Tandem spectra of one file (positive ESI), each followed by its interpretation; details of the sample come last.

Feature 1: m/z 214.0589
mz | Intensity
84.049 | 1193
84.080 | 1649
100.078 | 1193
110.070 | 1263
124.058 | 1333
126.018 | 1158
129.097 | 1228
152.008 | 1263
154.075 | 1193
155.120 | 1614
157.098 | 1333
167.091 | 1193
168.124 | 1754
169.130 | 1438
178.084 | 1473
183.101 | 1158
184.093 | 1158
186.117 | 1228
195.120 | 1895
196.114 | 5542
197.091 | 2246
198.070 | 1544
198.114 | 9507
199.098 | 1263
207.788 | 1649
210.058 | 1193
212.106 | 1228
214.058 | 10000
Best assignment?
No confident formula. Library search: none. Observed at 18 s.

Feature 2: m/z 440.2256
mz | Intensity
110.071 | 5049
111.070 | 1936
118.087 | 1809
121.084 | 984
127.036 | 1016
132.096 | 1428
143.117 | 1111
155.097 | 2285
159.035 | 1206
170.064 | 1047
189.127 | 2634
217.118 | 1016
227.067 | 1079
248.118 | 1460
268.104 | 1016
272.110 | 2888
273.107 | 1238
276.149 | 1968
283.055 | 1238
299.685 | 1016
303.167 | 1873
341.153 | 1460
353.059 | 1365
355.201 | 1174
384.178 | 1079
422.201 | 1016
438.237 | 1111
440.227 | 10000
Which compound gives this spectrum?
By mass alone: 118.087 C5H12NO2+, 110.071 C5H8N3+. Often a marker: 110.071 (histidine immonium); isomers are possible. No confident formula. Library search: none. Observed at 59 s.

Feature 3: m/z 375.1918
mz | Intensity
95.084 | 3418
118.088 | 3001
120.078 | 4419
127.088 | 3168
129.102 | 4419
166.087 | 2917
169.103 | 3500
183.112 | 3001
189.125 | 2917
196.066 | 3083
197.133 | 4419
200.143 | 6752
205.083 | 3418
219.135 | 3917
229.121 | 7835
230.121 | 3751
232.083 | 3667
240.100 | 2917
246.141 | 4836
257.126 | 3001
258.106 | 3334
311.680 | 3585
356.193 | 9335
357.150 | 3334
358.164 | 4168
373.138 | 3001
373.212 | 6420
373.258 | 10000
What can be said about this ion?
Mass differences fit NH3 to 358.164. No confident formula. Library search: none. Observed at 64 s.

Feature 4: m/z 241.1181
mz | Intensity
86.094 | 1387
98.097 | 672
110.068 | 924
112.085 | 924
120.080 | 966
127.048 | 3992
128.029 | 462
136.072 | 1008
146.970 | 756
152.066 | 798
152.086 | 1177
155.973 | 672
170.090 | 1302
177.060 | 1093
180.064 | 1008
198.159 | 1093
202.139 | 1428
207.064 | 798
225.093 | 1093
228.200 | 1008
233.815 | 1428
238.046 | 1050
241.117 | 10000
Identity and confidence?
Ion formula probably C9H18N2NaO4+. Another ion of the same compound would help confirm this. Observed at 68 s.

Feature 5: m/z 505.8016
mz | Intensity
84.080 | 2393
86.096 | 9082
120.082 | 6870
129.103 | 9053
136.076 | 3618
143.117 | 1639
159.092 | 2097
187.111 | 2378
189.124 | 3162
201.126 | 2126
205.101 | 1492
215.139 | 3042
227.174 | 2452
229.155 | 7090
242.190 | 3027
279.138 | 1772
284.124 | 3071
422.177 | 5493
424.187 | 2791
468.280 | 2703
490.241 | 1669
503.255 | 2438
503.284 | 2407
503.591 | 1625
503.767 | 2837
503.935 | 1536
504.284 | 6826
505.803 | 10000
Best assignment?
By mass alone: 159.092 C10H11N2+, 136.076 C8H10NO+, 129.103 C6H13N2O+, 120.082 C8H10N+, 86.096 C5H12N+, 84.080 C5H10N+. Often a marker: 159.092 (tryptophan immonium), 136.076 (tyrosine immonium), 120.082 (phenylalanine immonium); isomers are possible. No confident formula. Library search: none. Observed at 178 s.

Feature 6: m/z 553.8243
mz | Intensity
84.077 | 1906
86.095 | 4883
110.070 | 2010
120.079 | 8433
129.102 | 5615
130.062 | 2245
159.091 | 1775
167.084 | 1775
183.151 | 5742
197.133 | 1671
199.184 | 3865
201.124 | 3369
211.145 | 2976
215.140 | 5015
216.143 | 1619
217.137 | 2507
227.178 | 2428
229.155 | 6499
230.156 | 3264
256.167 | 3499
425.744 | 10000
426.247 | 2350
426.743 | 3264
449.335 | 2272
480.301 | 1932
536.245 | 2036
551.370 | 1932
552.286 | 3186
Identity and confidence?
By mass alone: 159.091 C10H11N2+. Often a marker: 159.091 (tryptophan immonium); isomers are possible. No confident formula. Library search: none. Observed at 239 s.

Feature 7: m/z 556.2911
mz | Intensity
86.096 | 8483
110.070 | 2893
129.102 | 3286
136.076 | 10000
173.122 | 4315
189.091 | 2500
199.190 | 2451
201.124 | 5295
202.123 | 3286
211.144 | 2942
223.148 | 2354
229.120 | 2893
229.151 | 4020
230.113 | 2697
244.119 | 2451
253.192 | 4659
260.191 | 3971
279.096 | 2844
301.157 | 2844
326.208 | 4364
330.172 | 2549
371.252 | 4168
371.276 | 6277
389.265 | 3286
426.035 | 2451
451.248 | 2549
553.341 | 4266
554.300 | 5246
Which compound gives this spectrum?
By mass alone: 86.096 C5H12N+. Often a marker: 86.096 (leucine or isoleucine immonium); isomers are possible. No confident formula. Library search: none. Observed at 258 s.

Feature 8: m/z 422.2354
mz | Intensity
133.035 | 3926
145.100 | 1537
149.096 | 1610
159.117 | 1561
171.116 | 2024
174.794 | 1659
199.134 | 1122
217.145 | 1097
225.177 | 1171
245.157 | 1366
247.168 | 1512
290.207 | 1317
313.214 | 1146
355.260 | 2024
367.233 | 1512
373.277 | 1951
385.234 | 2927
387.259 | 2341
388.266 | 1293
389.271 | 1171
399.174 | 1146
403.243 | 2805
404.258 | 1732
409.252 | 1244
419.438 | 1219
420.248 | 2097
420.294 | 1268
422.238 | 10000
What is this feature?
By mass alone: 159.117 C12H15+, 149.096 C10H13O+, 145.100 C11H13+. No confident formula. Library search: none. Observed at 306 s.

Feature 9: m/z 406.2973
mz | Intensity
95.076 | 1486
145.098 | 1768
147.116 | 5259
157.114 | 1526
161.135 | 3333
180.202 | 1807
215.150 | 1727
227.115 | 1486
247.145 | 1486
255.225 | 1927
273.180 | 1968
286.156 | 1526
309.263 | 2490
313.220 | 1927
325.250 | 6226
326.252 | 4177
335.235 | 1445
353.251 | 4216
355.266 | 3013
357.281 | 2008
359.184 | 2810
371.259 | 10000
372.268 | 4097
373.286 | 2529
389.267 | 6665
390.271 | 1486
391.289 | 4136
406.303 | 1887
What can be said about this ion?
The ion is C24H40NO4+. Observed at 385 s.

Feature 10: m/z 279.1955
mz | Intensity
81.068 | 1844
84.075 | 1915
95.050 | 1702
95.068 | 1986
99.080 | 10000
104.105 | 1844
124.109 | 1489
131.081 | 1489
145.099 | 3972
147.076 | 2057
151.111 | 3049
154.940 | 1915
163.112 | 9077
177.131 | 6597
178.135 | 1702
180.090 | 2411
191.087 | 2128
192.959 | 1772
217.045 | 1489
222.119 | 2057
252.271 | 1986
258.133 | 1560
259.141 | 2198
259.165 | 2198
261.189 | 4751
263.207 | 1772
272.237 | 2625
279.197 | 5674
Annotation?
The ion is C17H27O3+. Some main peaks are unassigned, so the spectrum may be mixed. Observed at 424 s.

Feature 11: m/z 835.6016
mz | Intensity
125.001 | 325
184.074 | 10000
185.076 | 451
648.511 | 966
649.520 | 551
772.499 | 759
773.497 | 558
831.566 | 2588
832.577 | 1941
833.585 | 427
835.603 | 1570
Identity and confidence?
A weak lead: PC 40:6, C48H84NO8P, [M+H]+. The selected precursor is its M+1 isotope peak. Observed at 665 s.

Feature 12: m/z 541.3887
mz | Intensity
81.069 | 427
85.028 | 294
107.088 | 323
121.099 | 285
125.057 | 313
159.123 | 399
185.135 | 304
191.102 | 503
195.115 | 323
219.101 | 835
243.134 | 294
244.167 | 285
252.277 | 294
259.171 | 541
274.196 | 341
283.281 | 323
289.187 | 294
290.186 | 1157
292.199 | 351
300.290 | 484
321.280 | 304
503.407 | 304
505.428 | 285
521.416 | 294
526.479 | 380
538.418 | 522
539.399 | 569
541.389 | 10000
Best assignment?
By mass alone: 159.123 C6H15N4O+, 85.028 C4H5O2+, 81.069 C6H9+. No confident formula. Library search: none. Observed at 723 s.

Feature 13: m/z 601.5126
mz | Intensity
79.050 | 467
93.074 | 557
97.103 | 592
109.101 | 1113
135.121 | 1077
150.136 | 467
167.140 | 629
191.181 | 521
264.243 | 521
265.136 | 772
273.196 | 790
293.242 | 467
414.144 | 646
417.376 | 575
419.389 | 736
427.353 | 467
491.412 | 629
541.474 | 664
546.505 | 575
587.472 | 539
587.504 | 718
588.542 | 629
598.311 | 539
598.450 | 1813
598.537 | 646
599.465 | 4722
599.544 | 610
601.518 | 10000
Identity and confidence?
By mass alone: 109.101 C8H13+. No confident formula. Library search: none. Observed at 788 s.

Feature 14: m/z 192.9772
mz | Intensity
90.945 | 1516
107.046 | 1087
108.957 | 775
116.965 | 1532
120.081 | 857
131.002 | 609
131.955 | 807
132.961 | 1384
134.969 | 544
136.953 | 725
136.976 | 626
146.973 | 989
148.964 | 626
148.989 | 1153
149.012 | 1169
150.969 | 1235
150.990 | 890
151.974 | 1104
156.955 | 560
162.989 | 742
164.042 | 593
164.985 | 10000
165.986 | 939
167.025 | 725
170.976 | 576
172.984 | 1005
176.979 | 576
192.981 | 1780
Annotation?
Reads as inorganic or metal-containing ion. Observed at 898 s.

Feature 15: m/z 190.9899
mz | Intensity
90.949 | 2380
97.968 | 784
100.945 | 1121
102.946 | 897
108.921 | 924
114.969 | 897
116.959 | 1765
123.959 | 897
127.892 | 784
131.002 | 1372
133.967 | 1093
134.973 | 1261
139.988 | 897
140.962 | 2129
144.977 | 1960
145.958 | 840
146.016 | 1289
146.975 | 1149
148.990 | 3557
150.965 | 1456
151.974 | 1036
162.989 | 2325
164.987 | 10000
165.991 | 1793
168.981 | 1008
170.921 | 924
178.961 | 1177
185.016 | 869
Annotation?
Reads as inorganic or metal-containing ion. Observed at 901 s.

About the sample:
Source: Mus musculus
Mass spectrometer: maXis
Extract: ethanol-water (9:1)
Time: 11 months
Material: feces
Health: obese no IgA
Treatment: high-fat diet
Strain: C57Bl/6
Method: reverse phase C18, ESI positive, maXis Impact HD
Antibiotics: none
Genotype: Iga knockout
Data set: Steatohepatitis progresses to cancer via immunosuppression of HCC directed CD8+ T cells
